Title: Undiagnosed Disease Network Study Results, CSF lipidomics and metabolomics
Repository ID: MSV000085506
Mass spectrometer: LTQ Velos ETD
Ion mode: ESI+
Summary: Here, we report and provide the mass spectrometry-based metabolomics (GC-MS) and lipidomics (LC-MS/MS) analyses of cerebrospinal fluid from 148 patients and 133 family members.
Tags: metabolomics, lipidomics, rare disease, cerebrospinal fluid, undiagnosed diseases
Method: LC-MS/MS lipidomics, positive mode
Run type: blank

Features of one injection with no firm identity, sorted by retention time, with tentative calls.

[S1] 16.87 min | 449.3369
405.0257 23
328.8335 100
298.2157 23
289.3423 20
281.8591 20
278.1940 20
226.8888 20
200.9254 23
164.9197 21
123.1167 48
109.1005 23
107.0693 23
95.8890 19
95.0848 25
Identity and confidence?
Tentative composition C26H45N2O4+. This scan alone may not settle the call.

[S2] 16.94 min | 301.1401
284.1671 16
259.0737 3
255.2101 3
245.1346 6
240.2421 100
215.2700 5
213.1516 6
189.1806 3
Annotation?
Composition C16H22NaO4+; not identified further. Another ion of the same compound would help confirm this.

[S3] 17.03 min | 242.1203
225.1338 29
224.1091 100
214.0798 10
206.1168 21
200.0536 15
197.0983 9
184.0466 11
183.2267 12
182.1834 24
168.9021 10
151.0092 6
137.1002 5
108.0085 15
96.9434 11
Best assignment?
Mass differences fit H2O to 224.1091. Ranked ion formulas (unconfirmed): C12H20NO2S+ (31% of fragment height). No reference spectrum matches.
